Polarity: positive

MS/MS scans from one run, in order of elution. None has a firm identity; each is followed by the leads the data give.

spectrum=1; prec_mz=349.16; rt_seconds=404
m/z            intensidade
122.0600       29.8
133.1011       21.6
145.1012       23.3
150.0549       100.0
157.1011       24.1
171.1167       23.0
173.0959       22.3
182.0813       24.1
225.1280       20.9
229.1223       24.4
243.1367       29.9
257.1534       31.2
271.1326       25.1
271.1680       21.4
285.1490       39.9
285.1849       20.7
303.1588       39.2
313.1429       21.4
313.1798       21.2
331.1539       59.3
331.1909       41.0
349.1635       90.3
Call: Likely calcium adduct ion: CaC14H31NO4S+. (p = 0.56)

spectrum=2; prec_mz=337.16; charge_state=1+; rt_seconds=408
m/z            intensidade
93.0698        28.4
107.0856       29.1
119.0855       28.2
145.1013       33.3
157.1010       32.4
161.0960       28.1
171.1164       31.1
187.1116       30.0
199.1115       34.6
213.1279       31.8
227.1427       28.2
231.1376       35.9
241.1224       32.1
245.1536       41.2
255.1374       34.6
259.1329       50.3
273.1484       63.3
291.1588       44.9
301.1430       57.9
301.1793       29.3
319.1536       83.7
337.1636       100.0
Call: Likely calcium adduct ion: CaC13H31NO4S+. (p = 0.57)

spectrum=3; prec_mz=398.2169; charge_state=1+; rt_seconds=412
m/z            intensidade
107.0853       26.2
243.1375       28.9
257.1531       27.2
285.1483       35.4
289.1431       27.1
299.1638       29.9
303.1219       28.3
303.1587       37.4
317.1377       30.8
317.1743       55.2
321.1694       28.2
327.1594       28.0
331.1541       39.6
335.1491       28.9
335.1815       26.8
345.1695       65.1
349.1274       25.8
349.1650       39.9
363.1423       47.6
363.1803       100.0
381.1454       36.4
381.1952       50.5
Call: By mass alone: 107.0853 C8H11+. No confident formula. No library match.

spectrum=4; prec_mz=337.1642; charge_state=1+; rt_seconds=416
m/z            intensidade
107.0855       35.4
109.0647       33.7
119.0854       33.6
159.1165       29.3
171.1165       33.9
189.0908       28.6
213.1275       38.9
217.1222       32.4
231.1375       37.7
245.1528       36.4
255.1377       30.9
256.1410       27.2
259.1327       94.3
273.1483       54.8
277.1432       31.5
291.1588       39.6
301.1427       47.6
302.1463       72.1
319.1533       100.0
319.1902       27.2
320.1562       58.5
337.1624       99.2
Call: By mass alone: 171.1165 C13H15+, 159.1165 C12H15+, 119.0854 C9H11+, 109.0647 C7H9O+, 107.0855 C8H11+. No confident formula. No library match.

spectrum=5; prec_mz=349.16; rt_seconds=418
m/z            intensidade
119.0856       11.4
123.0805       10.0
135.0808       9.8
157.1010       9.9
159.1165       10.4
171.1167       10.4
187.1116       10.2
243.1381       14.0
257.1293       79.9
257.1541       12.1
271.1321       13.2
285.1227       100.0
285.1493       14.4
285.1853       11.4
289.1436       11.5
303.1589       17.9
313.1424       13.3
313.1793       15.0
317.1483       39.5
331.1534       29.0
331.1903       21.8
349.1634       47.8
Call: By mass alone: 171.1167 C13H15+, 159.1165 C12H15+, 157.1010 C12H13+, 135.0808 C9H11O+, 123.0805 C8H11O+, 119.0856 C9H11+. No confident formula. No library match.

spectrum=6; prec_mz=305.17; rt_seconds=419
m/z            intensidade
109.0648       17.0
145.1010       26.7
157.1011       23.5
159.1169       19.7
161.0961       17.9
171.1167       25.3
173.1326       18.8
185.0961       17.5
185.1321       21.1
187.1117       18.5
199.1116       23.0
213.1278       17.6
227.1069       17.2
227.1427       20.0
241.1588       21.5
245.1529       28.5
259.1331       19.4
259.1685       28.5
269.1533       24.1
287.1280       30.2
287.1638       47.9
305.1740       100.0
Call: Likely calcium adduct ion: CaC13H31NO2S+. (p = 0.53)

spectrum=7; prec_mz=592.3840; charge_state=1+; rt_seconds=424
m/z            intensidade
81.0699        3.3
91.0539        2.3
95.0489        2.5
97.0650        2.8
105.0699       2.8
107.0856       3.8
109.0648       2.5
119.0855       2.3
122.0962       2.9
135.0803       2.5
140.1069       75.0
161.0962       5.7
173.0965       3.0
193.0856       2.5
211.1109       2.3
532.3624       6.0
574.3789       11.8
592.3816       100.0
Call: By mass alone: 140.1069 C8H14NO+, 107.0856 C8H11+. No confident formula. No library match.

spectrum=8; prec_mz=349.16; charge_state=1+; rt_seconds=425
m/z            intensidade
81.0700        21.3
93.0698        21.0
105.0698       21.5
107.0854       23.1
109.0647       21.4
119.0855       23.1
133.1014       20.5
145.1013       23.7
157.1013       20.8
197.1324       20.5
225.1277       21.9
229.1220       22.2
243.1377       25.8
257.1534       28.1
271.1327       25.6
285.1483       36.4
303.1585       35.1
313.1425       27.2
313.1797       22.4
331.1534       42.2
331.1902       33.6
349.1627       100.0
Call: Likely calcium adduct ion: CaC14H31NO4S+. (p = 0.56)

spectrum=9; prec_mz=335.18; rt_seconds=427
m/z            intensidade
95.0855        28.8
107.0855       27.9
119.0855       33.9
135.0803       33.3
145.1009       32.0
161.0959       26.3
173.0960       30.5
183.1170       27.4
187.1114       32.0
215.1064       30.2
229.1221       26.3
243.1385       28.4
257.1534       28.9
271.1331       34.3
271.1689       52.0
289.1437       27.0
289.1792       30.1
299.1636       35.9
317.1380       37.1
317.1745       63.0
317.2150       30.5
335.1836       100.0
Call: Likely calcium adduct ion: CaC14H33NO3S+. (p = 0.58)

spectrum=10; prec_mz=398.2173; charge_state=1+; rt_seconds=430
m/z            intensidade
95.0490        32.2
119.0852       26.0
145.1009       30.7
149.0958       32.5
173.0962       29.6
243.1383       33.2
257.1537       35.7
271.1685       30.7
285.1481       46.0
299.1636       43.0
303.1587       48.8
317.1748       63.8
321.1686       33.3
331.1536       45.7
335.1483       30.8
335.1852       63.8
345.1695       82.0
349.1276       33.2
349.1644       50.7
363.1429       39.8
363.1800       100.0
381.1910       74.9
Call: By mass alone: 149.0958 C10H13O+, 119.0852 C9H11+, 95.0490 C6H7O+. No confident formula. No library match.

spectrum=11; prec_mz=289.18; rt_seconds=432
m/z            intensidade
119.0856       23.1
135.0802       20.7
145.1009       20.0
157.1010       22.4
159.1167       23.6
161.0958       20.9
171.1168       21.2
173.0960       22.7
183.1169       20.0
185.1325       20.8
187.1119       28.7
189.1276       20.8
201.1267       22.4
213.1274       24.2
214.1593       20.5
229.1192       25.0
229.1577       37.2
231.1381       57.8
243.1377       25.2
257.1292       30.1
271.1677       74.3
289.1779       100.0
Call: By mass alone: 171.1168 C13H15+, 159.1167 C12H15+, 157.1010 C12H13+, 135.0802 C9H11O+, 119.0856 C9H11+. No confident formula. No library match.

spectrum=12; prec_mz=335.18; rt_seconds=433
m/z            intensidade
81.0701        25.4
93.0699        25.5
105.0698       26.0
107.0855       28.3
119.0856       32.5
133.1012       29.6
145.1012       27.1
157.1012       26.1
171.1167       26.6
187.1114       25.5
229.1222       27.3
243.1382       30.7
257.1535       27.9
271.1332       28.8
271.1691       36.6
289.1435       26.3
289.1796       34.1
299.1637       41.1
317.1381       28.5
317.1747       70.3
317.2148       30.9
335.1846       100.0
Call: Likely calcium adduct ion: CaC14H33NO3S+. (p = 0.57)

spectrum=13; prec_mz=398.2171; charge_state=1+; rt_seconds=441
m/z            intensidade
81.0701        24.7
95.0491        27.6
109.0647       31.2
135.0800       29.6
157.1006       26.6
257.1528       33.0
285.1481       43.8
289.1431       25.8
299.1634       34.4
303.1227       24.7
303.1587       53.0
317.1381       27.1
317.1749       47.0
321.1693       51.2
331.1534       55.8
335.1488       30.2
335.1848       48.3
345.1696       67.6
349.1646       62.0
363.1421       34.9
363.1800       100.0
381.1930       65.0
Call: By mass alone: 157.1006 C12H13+, 135.0800 C9H11O+, 109.0647 C7H9O+, 95.0491 C6H7O+, 81.0701 C6H9+. No confident formula. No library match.

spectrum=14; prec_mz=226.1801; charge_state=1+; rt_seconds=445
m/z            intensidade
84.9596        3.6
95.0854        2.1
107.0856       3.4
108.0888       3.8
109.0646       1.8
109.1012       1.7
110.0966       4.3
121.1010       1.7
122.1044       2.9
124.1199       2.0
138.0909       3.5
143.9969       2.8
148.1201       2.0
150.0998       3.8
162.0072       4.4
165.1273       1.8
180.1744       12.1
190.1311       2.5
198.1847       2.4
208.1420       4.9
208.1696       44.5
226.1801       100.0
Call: By mass alone: 138.0909 C8H12NO+, 110.0966 C7H12N+, 107.0856 C8H11+. No confident formula. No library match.

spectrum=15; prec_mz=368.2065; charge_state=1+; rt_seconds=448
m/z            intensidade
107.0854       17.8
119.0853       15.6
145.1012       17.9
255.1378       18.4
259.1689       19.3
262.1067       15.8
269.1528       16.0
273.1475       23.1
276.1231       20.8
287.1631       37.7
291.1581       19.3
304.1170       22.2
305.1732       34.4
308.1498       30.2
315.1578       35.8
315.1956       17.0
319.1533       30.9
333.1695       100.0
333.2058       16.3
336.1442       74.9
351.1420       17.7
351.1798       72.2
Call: By mass alone: 119.0853 C9H11+, 107.0854 C8H11+. No confident formula. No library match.

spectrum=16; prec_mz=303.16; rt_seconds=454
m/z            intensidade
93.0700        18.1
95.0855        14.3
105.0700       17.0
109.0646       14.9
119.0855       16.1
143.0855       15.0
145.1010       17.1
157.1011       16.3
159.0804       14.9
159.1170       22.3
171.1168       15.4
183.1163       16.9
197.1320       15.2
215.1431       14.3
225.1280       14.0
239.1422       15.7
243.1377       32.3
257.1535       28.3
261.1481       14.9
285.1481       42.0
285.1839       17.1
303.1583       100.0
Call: By mass alone: 171.1168 C13H15+, 159.1170 C12H15+, 157.1011 C12H13+, 143.0855 C11H11+, 119.0855 C9H11+, 109.0646 C7H9O+, 105.0700 C8H9+, 95.0855 C7H11+, 93.0700 C7H9+. No confident formula. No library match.

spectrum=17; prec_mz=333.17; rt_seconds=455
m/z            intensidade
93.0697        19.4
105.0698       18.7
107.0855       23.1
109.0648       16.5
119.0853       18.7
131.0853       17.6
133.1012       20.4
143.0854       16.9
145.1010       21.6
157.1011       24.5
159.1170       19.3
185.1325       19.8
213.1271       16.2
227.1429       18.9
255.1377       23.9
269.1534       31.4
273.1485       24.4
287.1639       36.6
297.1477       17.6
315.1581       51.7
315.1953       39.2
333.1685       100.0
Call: By mass alone: 159.1170 C12H15+, 157.1011 C12H13+, 143.0854 C11H11+, 131.0853 C10H11+, 119.0853 C9H11+, 109.0648 C7H9O+, 107.0855 C8H11+, 105.0698 C8H9+, 93.0697 C7H9+. No confident formula. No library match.

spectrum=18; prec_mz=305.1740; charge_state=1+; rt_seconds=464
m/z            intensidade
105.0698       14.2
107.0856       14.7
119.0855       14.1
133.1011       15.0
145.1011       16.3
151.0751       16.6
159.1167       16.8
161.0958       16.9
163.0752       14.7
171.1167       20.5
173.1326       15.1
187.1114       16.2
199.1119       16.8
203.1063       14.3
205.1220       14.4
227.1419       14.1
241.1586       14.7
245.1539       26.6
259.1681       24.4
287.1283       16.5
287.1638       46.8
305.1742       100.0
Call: By mass alone: 173.1326 C13H17+, 171.1167 C13H15+, 159.1167 C12H15+, 119.0855 C9H11+, 107.0856 C8H11+, 105.0698 C8H9+. No confident formula. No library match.

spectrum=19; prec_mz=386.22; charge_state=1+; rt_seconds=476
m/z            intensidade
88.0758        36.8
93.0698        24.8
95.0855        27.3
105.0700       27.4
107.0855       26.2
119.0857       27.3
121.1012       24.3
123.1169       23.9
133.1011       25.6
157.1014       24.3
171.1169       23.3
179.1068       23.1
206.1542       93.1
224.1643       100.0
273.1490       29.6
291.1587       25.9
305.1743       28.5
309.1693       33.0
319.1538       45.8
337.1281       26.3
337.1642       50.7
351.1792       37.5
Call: By mass alone: 171.1169 C13H15+, 157.1014 C12H13+, 123.1169 C9H15+, 121.1012 C9H13+, 119.0857 C9H11+, 107.0855 C8H11+, 105.0700 C8H9+, 95.0855 C7H11+, 93.0698 C7H9+, 88.0758 C4H10NO+. No confident formula. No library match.

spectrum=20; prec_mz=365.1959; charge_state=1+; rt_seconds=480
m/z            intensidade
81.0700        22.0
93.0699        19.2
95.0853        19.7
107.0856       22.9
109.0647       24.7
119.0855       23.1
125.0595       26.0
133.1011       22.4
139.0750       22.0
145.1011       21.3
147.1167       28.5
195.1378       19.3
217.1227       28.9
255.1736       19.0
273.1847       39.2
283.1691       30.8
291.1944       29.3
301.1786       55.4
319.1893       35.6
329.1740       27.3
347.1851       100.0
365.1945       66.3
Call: By mass alone: 147.1167 C11H15+, 125.0595 C7H9O2+, 119.0855 C9H11+, 109.0647 C7H9O+, 107.0856 C8H11+, 95.0853 C7H11+, 93.0699 C7H9+, 81.0700 C6H9+. No confident formula. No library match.

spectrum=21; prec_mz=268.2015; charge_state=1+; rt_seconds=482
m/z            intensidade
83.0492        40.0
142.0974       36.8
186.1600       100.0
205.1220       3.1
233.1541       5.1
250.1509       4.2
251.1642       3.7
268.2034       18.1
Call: By mass alone: 142.0974 C6H12N3O+, 83.0492 C5H7O+. No confident formula. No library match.

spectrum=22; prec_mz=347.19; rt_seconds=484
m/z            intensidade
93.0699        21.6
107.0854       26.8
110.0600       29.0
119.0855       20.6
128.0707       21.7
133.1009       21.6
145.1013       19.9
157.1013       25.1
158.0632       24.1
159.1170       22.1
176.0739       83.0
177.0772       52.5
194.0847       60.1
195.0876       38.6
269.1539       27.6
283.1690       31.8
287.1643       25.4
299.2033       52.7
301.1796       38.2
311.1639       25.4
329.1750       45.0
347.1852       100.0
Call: By mass alone: 159.1170 C12H15+, 157.1013 C12H13+, 128.0707 C6H10NO2+, 119.0855 C9H11+, 110.0600 C6H8NO+, 107.0854 C8H11+, 93.0699 C7H9+. No confident formula. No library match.
